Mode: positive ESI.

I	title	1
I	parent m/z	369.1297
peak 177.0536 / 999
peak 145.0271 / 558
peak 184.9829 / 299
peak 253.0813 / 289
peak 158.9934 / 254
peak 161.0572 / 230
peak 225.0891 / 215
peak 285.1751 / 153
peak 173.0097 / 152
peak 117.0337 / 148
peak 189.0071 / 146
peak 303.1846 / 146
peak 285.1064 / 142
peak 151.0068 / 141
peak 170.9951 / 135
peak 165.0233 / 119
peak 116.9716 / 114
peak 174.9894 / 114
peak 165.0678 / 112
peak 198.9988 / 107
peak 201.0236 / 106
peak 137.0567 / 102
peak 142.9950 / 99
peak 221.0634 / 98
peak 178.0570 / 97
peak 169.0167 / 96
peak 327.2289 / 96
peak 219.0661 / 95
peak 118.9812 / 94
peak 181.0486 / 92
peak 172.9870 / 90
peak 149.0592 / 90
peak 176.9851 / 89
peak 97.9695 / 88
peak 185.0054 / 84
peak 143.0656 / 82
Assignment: Ion formula probably C21H21O6+. This scan alone may not settle the call. Much of the strong signal is not assigned to this ion. Observed at 11.3 min.

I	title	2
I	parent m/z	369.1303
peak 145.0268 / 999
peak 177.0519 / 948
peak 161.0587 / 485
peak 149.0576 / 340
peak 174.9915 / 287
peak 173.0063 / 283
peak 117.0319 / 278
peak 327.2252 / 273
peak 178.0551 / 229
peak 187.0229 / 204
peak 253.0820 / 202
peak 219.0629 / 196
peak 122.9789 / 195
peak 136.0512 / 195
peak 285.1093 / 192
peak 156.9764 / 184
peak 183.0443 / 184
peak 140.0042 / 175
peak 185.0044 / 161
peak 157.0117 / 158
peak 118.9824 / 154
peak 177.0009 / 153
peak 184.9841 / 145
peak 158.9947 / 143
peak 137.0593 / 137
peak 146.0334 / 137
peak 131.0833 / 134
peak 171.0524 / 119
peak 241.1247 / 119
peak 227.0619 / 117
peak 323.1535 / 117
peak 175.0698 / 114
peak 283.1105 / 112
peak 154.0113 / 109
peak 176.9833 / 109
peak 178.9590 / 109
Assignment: Ion C21H21O6+, likely [M+H]+ of C21H20O6; structure open. Much of the strong signal is not assigned to this ion. Observed at 11.3 min.

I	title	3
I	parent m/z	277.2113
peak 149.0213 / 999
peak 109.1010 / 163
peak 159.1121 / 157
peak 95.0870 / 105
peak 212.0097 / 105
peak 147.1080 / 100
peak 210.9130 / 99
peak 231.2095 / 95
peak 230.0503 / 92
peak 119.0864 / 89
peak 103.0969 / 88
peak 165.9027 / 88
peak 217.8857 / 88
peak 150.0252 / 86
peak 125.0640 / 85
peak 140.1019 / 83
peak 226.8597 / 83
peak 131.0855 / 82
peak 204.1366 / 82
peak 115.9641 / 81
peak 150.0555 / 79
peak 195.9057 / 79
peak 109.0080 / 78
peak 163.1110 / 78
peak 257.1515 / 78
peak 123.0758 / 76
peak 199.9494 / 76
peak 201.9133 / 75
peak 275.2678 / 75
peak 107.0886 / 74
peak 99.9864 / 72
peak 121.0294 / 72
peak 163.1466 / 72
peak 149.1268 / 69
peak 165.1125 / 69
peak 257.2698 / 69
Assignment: Fragments with one fitting formula: 149.1268 C6H17N2O2+, 103.0969 C3H11N4+. Observed at 11.5 min.

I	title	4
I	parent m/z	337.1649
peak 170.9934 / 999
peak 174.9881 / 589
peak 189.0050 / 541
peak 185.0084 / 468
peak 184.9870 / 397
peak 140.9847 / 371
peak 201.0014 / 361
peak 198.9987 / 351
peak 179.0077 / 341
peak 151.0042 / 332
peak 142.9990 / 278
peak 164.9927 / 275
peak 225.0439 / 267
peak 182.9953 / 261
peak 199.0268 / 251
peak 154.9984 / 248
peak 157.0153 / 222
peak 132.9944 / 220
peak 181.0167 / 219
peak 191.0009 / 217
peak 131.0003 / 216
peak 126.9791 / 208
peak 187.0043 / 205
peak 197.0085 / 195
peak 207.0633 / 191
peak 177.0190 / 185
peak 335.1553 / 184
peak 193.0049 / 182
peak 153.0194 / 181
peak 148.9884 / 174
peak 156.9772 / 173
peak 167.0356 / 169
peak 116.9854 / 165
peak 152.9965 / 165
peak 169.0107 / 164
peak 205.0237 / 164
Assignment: Reads as metal adduct ion. Estimated probability 0.62. Observed at 11.9 min.

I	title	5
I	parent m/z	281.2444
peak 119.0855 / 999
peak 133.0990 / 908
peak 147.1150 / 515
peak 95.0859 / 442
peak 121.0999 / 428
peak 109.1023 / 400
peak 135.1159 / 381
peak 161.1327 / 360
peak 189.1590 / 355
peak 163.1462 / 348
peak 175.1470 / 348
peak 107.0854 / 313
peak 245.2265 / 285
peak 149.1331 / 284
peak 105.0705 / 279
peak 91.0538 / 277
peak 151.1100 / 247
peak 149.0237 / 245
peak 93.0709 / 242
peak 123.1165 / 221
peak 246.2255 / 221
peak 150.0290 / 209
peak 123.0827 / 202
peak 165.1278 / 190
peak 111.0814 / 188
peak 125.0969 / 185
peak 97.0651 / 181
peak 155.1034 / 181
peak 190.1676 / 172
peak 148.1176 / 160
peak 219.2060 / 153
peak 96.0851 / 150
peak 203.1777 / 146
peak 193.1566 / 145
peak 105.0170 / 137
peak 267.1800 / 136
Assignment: The ion is C18H33O2+. This scan alone may not settle the call. Estimated probability 0.92. Observed at 11.9 min.
Assigned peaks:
- 91.0538 C7H7+
- 93.0709 C7H9+
- 95.0859 C7H11+
- 97.0651 C6H9O+
- 105.0705 C8H9+
- 107.0854 C8H11+
- 109.1023 C8H13+
- 111.0814 C7H11O+
- 119.0855 C9H11+
- 121.0999 C9H13+
- 123.1165 C9H15+
- 125.0969 C8H13O+
- 135.1159 C10H15+
- 147.1150 C11H15+
- 149.1331 C11H17+
- 151.1100 C10H15O+
- 165.1278 C11H17O+
- 193.1566 C13H21O+ (loss of C5H12O)
- 203.1777 C15H23+ (loss of C3H10O2)
- 245.2265 C18H29+ (loss of 2 H2O)

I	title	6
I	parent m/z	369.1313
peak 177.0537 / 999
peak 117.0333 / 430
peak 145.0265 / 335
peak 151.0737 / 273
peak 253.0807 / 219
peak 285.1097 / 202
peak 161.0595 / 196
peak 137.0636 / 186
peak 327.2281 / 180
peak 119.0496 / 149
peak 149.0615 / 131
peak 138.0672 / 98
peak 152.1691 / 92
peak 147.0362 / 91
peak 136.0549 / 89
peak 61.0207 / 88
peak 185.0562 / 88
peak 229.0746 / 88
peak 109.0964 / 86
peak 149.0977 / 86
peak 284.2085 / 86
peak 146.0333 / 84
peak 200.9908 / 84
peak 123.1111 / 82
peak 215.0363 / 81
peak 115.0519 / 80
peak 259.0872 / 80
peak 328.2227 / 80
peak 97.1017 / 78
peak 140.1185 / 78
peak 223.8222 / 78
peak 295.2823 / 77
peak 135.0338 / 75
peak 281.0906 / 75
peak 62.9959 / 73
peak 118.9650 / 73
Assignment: [M+H]+ of C21H20O6; a weak lead is curcumin, COc1cc(C=CC(=O)CC(=O)C=Cc2ccc(O)c(OC)c2)ccc1O or something close to it. Estimated probability 0.64. Observed at 12.0 min.
Ranked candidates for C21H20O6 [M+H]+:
- 8% COc1ccc(C=CC(=O)CC(=O)C=Cc2ccc(O)c(OC)c2)cc1O
- 5% curcumin, COc1cc(C=CC(=O)CC(=O)C=Cc2ccc(O)c(OC)c2)ccc1O
- 4% COc1ccc(C=CC(=O)CC(=O)C=Cc2cccc(O)c2OC)cc1O
- 4% COc1cc(C=CC(=O)CC(=O)C=Cc2ccc(O)c(CO)c2)ccc1O
- 4% 1,7-bis(3-hydroxy-4-methoxyphenyl)hepta-1,6-diene-3,5-dione, COc1ccc(C=CC(=O)CC(=O)C=Cc2ccc(OC)c(O)c2)cc1O
- 75% something else
Assigned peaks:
- 97.1017 C7H13+
- 117.0333 C8H5O+
- 119.0496 C8H7O+
- 149.0615 C9H9O2+
- 149.0977 C10H13O+
- 151.0737 C9H11O2+
- 161.0595 C10H9O2+
- 177.0537 C10H9O3+
- 215.0363 C12H7O4+
- 285.1097 C17H17O4+ (loss of C4H4O2)

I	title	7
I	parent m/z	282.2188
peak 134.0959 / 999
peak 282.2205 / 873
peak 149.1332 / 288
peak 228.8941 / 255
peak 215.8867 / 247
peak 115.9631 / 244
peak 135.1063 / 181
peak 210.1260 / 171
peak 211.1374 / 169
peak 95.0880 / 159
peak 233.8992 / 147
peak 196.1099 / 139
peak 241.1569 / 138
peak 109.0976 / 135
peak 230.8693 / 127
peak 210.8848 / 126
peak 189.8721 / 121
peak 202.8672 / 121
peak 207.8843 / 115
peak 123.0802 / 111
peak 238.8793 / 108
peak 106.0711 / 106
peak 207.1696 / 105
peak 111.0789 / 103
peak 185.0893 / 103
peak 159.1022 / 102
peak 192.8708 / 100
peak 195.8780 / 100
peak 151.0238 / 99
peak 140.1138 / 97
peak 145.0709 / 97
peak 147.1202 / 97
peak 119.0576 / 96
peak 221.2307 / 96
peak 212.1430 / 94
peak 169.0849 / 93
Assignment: Ion formula probably C20H28N+. This scan alone may not settle the call. Much of the strong signal is not assigned to this ion. Observed at 12.3 min.

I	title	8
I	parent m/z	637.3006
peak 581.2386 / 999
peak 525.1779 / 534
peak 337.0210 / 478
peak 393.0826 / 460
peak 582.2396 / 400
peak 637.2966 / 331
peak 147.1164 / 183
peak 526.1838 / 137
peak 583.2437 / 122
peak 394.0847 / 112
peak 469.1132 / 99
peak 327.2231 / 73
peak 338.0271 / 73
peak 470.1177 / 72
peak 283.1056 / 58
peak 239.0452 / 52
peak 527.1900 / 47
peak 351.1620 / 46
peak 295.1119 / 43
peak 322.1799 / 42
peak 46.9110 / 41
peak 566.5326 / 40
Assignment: Ion formula probably C33H51O8P2+. Estimated probability 0.58. Observed at 12.3 min.
Ranked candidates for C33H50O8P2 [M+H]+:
- 47% CC(C)(C)c1ccc(OP2(=O)OCC3(CO2)COP(=O)(Oc2ccc(C(C)(C)C)cc2C(C)(C)C)OC3)c(C(C)(C)C)c1
- 53% something else
Assigned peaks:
- 147.1164 C11H15+
- 393.0826 C15H23O8P2+
- 469.1132 C21H27O8P2+
- 525.1779 C25H35O8P2+
- 581.2386 C29H43O8P2+ (loss of C4H8)

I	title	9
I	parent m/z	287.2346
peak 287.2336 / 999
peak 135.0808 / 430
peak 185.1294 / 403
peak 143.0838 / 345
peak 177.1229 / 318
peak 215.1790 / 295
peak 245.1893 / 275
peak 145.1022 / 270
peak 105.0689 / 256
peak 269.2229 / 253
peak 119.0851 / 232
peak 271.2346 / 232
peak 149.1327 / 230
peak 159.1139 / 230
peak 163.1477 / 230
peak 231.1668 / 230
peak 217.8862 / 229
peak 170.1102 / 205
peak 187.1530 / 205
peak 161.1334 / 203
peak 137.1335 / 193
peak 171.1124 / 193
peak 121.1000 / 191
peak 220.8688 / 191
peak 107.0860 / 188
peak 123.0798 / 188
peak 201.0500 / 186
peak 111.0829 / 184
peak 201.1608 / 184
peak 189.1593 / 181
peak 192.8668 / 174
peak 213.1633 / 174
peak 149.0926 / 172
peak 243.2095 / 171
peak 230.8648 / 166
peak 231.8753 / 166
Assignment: Ion formula probably C20H31O+. Observed at 12.4 min.

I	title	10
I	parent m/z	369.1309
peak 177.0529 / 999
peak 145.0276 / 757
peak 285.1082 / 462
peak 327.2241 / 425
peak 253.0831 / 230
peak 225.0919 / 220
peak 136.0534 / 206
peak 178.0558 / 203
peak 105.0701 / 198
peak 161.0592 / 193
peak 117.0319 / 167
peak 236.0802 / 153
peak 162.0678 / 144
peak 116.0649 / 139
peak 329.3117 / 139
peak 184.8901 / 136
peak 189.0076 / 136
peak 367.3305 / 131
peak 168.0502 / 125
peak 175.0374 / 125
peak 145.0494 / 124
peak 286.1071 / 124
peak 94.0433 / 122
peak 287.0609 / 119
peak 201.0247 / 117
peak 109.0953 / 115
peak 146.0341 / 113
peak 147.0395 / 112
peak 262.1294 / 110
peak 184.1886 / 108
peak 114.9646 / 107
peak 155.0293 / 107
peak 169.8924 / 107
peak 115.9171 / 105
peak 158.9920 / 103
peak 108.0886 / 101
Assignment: Ion C21H21O6+, likely [M+H]+ of C21H20O6; structure open. Observed at 12.8 min.

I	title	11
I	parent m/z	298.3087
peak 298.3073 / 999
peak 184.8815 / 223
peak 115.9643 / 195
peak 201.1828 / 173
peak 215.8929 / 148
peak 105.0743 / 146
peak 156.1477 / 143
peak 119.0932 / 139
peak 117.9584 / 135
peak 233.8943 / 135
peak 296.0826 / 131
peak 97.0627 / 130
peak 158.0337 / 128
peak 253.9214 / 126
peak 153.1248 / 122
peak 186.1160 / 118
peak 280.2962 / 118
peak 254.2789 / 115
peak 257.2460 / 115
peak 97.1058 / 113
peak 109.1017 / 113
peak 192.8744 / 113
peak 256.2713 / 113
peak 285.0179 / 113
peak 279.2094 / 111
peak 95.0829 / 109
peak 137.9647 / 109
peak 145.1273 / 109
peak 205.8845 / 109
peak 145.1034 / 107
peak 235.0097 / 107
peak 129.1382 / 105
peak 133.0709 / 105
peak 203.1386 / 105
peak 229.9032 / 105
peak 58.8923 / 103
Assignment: Ion formula probably C19H40NO+. This scan alone may not settle the call. Much of the strong signal is not assigned to this ion. Observed at 12.9 min.

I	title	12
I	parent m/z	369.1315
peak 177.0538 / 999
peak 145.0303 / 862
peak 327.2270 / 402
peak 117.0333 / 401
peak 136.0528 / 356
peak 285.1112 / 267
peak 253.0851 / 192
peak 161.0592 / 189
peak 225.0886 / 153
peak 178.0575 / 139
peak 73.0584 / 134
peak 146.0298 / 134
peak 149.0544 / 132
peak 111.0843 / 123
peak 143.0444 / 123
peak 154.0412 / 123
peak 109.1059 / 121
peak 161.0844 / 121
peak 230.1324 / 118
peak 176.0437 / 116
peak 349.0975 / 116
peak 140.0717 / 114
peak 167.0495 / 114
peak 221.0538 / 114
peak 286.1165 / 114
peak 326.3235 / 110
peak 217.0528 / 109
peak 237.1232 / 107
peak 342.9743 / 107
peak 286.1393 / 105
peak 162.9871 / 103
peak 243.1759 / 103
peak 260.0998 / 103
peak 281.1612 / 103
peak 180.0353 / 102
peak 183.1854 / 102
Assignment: Ion C21H21O6+, likely [M+H]+ of C21H20O6; structure open. Estimated probability 0.78. Observed at 13.4 min.
Assigned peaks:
- 117.0333 C8H5O+
- 145.0303 C9H5O2+
- 161.0592 C10H9O2+
- 167.0495 C12H7O+
- 177.0538 C10H9O3+
- 225.0886 C15H13O2+
- 253.0851 C16H13O3+
- 285.1112 C17H17O4+ (loss of C4H4O2)

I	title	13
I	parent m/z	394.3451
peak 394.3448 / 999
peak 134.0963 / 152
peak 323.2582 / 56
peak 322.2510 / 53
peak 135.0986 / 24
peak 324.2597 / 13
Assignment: Likely DODPA, CC(C)(C)CC(C)(C)c1ccc(Nc2ccc(C(C)(C)CC(C)(C)C)cc2)cc1 (C28H43N, [M+H]+). Estimated probability 0.71. Observed at 14.1 min.
Ranked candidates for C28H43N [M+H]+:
- 71% DODPA, CC(C)(C)CC(C)(C)c1ccc(Nc2ccc(C(C)(C)CC(C)(C)C)cc2)cc1
- 12% CCCCCC(C)(C)c1ccc(Nc2ccc(C(C)(C)CCCCC)cc2)cc1
- 4% CCC(C)(C)C(C)(C)c1ccc(Nc2ccc(C(C)(C)C(C)(C)CC)cc2)cc1
- 13% something else
Assigned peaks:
- 134.0963 C9H12N+
- 322.2510 C23H32N+ (*C(C)(C)c1ccc(Nc2ccc(C(C)(C)CC(C)(C)C)cc2)cc1)
- 394.3448 precursor

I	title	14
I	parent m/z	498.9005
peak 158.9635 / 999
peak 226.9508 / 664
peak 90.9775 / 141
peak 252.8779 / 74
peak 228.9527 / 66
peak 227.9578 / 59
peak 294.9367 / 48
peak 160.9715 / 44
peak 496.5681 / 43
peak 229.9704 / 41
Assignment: Reads as inorganic or metal-containing ion. Estimated probability 0.80. Observed at 16.2 min.

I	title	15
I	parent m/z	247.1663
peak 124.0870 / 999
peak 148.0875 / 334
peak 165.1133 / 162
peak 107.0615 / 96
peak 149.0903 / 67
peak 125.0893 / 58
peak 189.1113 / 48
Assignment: Ion formula probably C12H19N6+. Estimated probability 0.74. Observed at 16.2 min.
Assigned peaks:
- 107.0615 C6H7N2+
- 124.0870 C6H10N3+
- 148.0875 C8H10N3+ (loss of C4H9N3)
- 165.1133 C8H13N4+ (loss of C4H6N2)
- 189.1113 C10H13N4+ (loss of C2H6N2)

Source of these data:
Organism: Homo sapiens
Acquired on: maXis
Study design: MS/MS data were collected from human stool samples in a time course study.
Material: stool
Method: maXis instrument, MS/MS
Study: Human Stool Study from Human Stool
Keywords: Human, Time Course, Stool
MassIVE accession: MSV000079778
